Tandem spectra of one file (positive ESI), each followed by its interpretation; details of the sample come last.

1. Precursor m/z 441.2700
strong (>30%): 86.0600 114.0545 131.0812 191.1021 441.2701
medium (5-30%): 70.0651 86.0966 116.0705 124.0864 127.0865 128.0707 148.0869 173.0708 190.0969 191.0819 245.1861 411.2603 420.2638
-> Mass differences fit CH2O to 411.2603. By mass alone: 148.0869 C8H10N3+, 131.0812 C5H11N2O2+, 128.0707 C6H10NO2+, 127.0865 C6H11N2O+, 124.0864 C6H10N3+, 116.0705 C5H10NO2+, 114.0545 C5H8NO2+, 86.0966 C5H12N+, 86.0600 C4H8NO+, 70.0651 C4H8N+. Retention 596 s.

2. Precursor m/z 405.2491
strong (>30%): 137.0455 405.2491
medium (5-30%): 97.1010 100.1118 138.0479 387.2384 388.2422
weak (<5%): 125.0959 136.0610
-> Likely formula C21H32N4O4 ([M+H]+, ion C21H33N4O4+). Retention 572 s.
Assigned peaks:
- 405.2491 = C21H33N4O4+ precursor
- 387.2384 = C21H31N4O3+ loss of H2O
- 137.0455 = C5H5N4O+
- 136.0610 = C4H10NO4+
- 125.0959 = C8H13O+
- 100.1118 = C6H14N+
- 97.1010 = C7H13+
Candidates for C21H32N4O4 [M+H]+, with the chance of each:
- O=C(O)CCCCCCCCCCCCCCC(=O)n1cnc2c(=O)[nH]cnc21 (in silico), p=0.07
- CCCCCCC(C(=O)CCCCCCCC(=O)O)n1cnc2c(=O)[nH]cnc21 (in silico), p=0.03
- not listed, p=0.90

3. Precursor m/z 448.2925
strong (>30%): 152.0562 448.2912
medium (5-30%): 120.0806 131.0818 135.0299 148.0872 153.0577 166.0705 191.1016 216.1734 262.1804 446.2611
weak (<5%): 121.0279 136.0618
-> Likely formula C23H37N5O4 ([M+H]+, ion C23H38N5O4+). A better scan would help confirm this. Retention 607 s.
Assigned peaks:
- 448.2912 = C23H38N5O4+ precursor
- 262.1804 = C16H24NO2+ loss of C7H14N4O2
- 152.0562 = C5H6N5O+
- 148.0872 = C8H10N3+
- 136.0618 = C5H6N5+
- 135.0299 = C5H3N4O+
- 131.0818 = C5H11N2O2+
- 121.0279 = C7H5O2+
- 120.0806 = C8H10N+
Candidates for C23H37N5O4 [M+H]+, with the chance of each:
- O=C(O)CCCCCCCCCCCCCCCCC(=O)Nc1nc2[nH]cnc2c(=O)[nH]1 (in silico), p=0.13
- not listed, p=0.87

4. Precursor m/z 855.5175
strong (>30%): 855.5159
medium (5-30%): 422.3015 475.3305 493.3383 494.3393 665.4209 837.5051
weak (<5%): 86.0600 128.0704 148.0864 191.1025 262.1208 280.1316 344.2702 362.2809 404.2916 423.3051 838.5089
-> Mass differences fit H2O to 837.5051. By mass alone: 148.0864 C8H10N3+, 128.0704 C6H10NO2+, 86.0600 C4H8NO+. Retention 576 s.

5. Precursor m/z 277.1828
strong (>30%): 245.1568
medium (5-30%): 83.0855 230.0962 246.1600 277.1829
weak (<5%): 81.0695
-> Ranked ion formulas (unconfirmed): C14H29O3S+ (69% of fragment height). Mass differences fit CH4O to 245.1568. By mass alone: 83.0855 C6H11+. Retention 624 s.

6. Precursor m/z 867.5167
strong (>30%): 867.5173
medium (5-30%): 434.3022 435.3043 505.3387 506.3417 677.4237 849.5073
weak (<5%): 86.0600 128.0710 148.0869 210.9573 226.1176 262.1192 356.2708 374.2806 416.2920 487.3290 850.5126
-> Mass differences fit H2O to 849.5073. By mass alone: 148.0869 C8H10N3+, 128.0710 C6H10NO2+, 86.0600 C4H8NO+. Retention 572 s.

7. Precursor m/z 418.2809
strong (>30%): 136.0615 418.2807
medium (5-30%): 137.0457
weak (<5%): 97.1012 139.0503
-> Likely formula C22H35N5O3 ([M+H]+, ion C22H36N5O3+). Retention 590 s.
Assigned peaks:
- 418.2807 = C22H36N5O3+ precursor
- 137.0457 = C5H5N4O+
- 136.0615 = C5H6N5+
Candidates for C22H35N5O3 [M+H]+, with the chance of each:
- O=C(O)CCCCCCCCCCCCCCCC(=O)Nc1ncnc2nc[nH]c12 (in silico), p=0.16
- CCCCCCCCCCCC(=O)Nc1ncnc2c1ncn2C1CCC(CO)O1, p=0.07
- not listed, p=0.77

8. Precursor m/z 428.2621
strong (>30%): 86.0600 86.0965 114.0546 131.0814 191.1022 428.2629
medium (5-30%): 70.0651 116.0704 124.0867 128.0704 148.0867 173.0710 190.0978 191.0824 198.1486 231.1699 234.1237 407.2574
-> Tentative composition C18H34N7O5+. The call may need more than this one scan. Retention 576 s.
Assigned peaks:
- 428.2629 = C18H34N7O5+ precursor
- 234.1237 = C12H16N3O2+ loss of C6H18N4O3
- 231.1699 = C11H23N2O3+ loss of C7H11N5O2
- 198.1486 = C11H20NO2+
- 191.1022 = C7H15N2O4+
- 191.0824 = C10H11N2O2+
- 190.0978 = C10H12N3O+
- 173.0710 = C10H9N2O+
- 148.0867 = C8H10N3+
- 131.0814 = C5H11N2O2+
- 128.0704 = C6H10NO2+
- 124.0867 = C6H10N3+
- 116.0704 = C5H10NO2+
- 114.0546 = C5H8NO2+
- 86.0965 = C5H12N+
- 86.0600 = C4H8NO+
- 70.0651 = C4H8N+

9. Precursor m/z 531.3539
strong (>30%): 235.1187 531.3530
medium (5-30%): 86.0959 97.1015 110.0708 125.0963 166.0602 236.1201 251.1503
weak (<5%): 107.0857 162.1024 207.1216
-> Ranked ion formulas (unconfirmed): C29H47N4O5+ (93% of fragment height). By mass alone: 125.0963 C8H13O+, 110.0708 C5H8N3+, 97.1015 C7H13+, 86.0959 C5H12N+. Retention 597 s.

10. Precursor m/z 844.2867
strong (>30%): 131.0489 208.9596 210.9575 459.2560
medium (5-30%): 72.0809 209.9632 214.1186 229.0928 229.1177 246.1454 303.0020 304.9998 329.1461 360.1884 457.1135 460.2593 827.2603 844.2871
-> [M+H]+ of C38H50BrN7O10; a weak lead is Philipimycin, CCC(C)C1NC(=O)C(CC(N)=O)NC(=O)C(CC(N)=O)NC(=O)C(C(C)C)NC(=O)C(NC(=O)C=CC=CC=CC=Cc2ccc(O)c(Br)c2)C(C)OC1=O or something close to it. Class: Peptidomimetics. Retention 627 s.
Assigned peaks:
- 844.2871 = C38H51BrN7O10+ precursor
- 827.2603 = C38H48BrN6O10+ loss of NH3
- 329.1461 = C13H21N4O6+
- 303.0020 = C15H12BrO2+
- 229.1177 = C10H17N2O4+
- 214.1186 = C9H16N3O3+
- 208.9596 = C9H6BrO+
- 131.0489 = C9H7O+
- 72.0809 = C4H10N+
Candidates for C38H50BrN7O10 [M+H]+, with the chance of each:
- Philipimycin, CCC(C)C1NC(=O)C(CC(N)=O)NC(=O)C(CC(N)=O)NC(=O)C(C(C)C)NC(=O)C(NC(=O)C=CC=CC=CC=Cc2ccc(O)c(Br)c2)C(C)OC1=O, p=0.14
- Bromoalterochromide A', CC(C)CC1NC(=O)C(CC(N)=O)NC(=O)C(CC(N)=O)NC(=O)C(C(C)C)NC(=O)C(NC(=O)C=CC=CC=CC=Cc2ccc(O)c(Br)c2)C(C)OC1=O, p=0.11
- not listed, p=0.75

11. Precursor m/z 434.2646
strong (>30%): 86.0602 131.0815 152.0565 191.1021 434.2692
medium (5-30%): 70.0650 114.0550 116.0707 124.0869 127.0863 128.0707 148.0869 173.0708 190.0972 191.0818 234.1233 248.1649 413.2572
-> By mass alone: 148.0869 C8H10N3+, 131.0815 C5H11N2O2+, 128.0707 C6H10NO2+, 127.0863 C6H11N2O+, 124.0869 C6H10N3+, 116.0707 C5H10NO2+, 114.0550 C5H8NO2+, 86.0602 C4H8NO+, 70.0650 C4H8N+. Retention 573 s.

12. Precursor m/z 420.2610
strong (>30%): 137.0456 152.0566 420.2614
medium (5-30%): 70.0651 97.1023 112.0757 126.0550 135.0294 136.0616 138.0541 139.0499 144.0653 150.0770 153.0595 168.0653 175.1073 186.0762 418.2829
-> Likely formula C21H33N5O4 ([M+H]+, ion C21H34N5O4+). Retention 570 s.
Assigned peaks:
- 420.2614 = C21H34N5O4+ precursor
- 186.0762 = C8H12NO4+
- 175.1073 = C7H15N2O3+
- 168.0653 = C8H10NO3+
- 152.0566 = C5H6N5O+
- 144.0653 = C6H10NO3+
- 139.0499 = C6H7N2O2+
- 138.0541 = C7H8NO2+
- 137.0456 = C5H5N4O+
- 136.0616 = C5H6N5+
- 135.0294 = C5H3N4O+
- 126.0550 = C6H8NO2+
- 112.0757 = C6H10NO+
- 70.0651 = C4H8N+
Candidates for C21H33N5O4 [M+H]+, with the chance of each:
- O=C(O)CCCCCCCCCCCCCCC(=O)Nc1nc2[nH]cnc2c(=O)[nH]1 (in silico), p=0.16
- CCCCCC(=O)CC(CC(=O)CCCCC)OCn1cnc2c(=O)[nH]c(N)nc21, p=0.03
- not listed, p=0.81

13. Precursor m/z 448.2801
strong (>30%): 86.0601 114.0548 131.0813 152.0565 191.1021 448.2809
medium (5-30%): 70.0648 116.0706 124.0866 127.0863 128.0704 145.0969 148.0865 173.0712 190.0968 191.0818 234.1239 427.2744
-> By mass alone: 148.0865 C8H10N3+, 145.0969 C6H13N2O2+, 131.0813 C5H11N2O2+, 128.0704 C6H10NO2+, 124.0866 C6H10N3+, 116.0706 C5H10NO2+, 114.0548 C5H8NO2+, 86.0601 C4H8NO+, 70.0648 C4H8N+. Retention 622 s.

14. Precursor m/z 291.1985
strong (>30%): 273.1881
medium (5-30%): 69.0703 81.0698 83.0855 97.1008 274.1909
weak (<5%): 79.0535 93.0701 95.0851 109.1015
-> Likely formula C15H30O3S ([M+H]+, ion C15H31O3S+). Retention 604 s.
Assigned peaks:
- 273.1881 = C15H29O2S+ loss of H2O
- 97.1008 = C7H13+ loss of C8H18O3S
- 95.0851 = C7H11+ loss of C8H20O3S
- 83.0855 = C6H11+
- 81.0698 = C6H9+
- 69.0703 = C5H9+

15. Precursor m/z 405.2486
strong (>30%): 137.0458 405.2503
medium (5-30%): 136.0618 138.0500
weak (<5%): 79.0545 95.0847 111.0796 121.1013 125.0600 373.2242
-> By mass alone: 137.0458 C5H5N4O+, 136.0618 C5H6N5+. Retention 617 s.

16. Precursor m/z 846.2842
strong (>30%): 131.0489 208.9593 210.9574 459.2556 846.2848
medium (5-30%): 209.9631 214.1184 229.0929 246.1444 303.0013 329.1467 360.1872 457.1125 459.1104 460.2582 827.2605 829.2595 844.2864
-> Tentative composition C38H51BrN7O10+. What was isolated is the M+2 isotope of that ion. Retention 629 s.

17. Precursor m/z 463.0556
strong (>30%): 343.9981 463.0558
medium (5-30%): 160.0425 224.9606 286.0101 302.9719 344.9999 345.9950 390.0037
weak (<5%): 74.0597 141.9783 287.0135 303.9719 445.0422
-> Tentative composition C19H19N4O4S3+. Retention 584 s.
Assigned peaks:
- 463.0558 = C19H19N4O4S3+ precursor
- 390.0037 = C16H12N3O3S3+ loss of C3H7NO
- 345.9950 = C14H8N3O4S2+ loss of C5H11NS
- 343.9981 = C15H10N3OS3+ loss of C4H9NO3
- 302.9719 = C13H7N2OS3+ loss of C6H12N2O3
- 286.0101 = C13H8N3OS2+ loss of C6H11NO3S
- 160.0425 = C6H10NO2S+
- 141.9783 = C5H4NS2+
Candidates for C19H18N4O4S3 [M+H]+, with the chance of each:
- O=C(NCC(O)CO)C1CSC(c2csc(-c3csc(-c4ccccc4O)n3)n2)=N1 (in silico), p=0.17
- not listed, p=0.83

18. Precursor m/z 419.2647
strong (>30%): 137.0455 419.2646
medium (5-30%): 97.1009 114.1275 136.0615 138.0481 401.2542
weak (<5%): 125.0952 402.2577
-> Ranked ion formulas (unconfirmed): C22H35N4O4+ (82% of fragment height). Mass differences fit H2O to 401.2542. By mass alone: 136.0615 C5H6N5+, 114.1275 C7H16N+, 97.1009 C7H13+. Retention 610 s.

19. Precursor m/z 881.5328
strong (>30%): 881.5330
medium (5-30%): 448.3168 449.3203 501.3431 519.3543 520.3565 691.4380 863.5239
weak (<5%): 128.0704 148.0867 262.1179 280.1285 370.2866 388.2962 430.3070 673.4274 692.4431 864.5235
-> Mass differences fit H2O to 863.5239. By mass alone: 148.0867 C8H10N3+, 128.0704 C6H10NO2+. Retention 602 s.

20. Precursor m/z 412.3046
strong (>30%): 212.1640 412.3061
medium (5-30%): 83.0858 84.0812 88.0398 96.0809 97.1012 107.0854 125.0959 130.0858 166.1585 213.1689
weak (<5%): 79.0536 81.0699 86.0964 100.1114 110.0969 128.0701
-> Ranked ion formulas (unconfirmed): C23H42NO5+ (89% of fragment height). By mass alone: 166.1585 C11H20N+, 125.0959 C8H13O+, 110.0969 C7H12N+, 107.0854 C8H11+, 97.1012 C7H13+, 96.0809 C6H10N+, 88.0398 C3H6NO2+, 86.0964 C5H12N+, 84.0812 C5H10N+, 83.0858 C6H11+, 81.0699 C6H9+, 79.0536 C6H7+. Retention 587 s.

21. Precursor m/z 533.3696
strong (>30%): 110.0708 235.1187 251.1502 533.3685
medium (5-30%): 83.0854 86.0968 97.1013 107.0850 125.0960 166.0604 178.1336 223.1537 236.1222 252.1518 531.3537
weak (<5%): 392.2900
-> Ranked ion formulas (unconfirmed): C29H49N4O5+ (89% of fragment height). By mass alone: 125.0960 C8H13O+, 110.0708 C5H8N3+, 107.0850 C8H11+, 97.1013 C7H13+, 86.0968 C5H12N+, 83.0854 C6H11+. Retention 606 s.

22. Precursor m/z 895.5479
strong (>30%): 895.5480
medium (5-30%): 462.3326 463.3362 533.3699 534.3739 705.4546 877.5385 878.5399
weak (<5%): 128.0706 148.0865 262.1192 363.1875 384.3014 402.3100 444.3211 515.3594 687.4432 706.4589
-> [M+H]+ of C43H74N8O12; a weak lead is Pseudoalteropeptide A, CCCCCCC=CCCCCCCCC(=O)NC(Cc1cnc[nH]1)C(O)CC(O)CC(=O)NC(C)C(=O)NC(CCCN(O)C(C)=O)C(=O)NC(CCCN(O)C(C)=O)C(=O)O or something close to it. Retention 626 s.
Assigned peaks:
- 895.5480 = C43H75N8O12+ precursor
- 877.5385 = C43H73N8O11+ loss of H2O
- 444.3211 = C26H42N3O3+
- 384.3014 = C24H38N3O+
- 262.1192 = C13H16N3O3+
- 148.0865 = C8H10N3+
- 128.0706 = C6H10NO2+
Candidates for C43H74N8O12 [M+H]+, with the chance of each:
- Pseudoalteropeptide A, CCCCCCC=CCCCCCCCC(=O)NC(Cc1cnc[nH]1)C(O)CC(O)CC(=O)NC(C)C(=O)NC(CCCN(O)C(C)=O)C(=O)NC(CCCN(O)C(C)=O)C(=O)O, p=0.37
- not listed, p=0.63

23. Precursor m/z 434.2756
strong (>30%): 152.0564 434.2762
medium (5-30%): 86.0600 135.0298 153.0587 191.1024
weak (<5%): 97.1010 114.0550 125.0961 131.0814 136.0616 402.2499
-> Likely formula C22H35N5O4 ([M+H]+, ion C22H36N5O4+). Retention 611 s.
Assigned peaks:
- 434.2762 = C22H36N5O4+ precursor
- 402.2499 = C21H32N5O3+ loss of CH4O
- 191.1024 = C7H15N2O4+
- 152.0564 = C5H6N5O+
- 135.0298 = C5H3N4O+
- 131.0814 = C5H11N2O2+
- 125.0961 = C8H13O+
- 97.1010 = C7H13+
- 86.0600 = C4H8NO+
Candidates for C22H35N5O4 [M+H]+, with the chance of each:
- O=C(O)CCCCCCCCCCCCCCCC(=O)Nc1nc2[nH]cnc2c(=O)[nH]1 (in silico), p=0.19
- not listed, p=0.81

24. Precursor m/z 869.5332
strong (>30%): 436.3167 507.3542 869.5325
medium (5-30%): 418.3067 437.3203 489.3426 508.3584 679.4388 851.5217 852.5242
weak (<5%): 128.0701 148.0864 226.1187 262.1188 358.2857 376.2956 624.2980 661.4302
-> Mass differences fit H2O to 851.5217. By mass alone: 148.0864 C8H10N3+. Retention 603 s.

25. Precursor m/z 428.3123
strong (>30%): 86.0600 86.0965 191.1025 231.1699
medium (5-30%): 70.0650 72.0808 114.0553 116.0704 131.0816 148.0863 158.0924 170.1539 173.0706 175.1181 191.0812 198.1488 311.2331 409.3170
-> Likely formula C22H41N3O5 ([M+H]+, ion C22H42N3O5+). Class: Carboxylic acids and derivatives. A better scan would help confirm this. Retention 565 s.
Assigned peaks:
- 311.2331 = C17H31N2O3+ loss of C5H11NO2
- 231.1699 = C11H23N2O3+ loss of C11H19NO2
- 198.1488 = C11H20NO2+
- 191.1025 = C7H15N2O4+
- 191.0812 = C10H11N2O2+
- 173.0706 = C10H9N2O+
- 170.1539 = C10H20NO+
- 158.0924 = C6H12N3O2+
- 148.0863 = C8H10N3+
- 131.0816 = C5H11N2O2+
- 116.0704 = C5H10NO2+
- 114.0553 = C5H8NO2+
- 86.0965 = C5H12N+
- 86.0600 = C4H8NO+
- 72.0808 = C4H10N+
- 70.0650 = C4H8N+

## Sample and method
Species: Pseudoalteromonas
Mass spectrometer: impact II
Study design: Reference dataset of bacterial culture extracts contributed to the microbeMASST library. It includes Burkholderia thailandensis isolates grown in culture and Vibrio coralliilyticus and Pseudoalteromonas strains isolated from coral. Culture medium blanks are included.
Material: bacterial culture from coral isolate
Extract: fresh (wet) material
Tags: microbeMAAST, Burkholderia, Virbrio
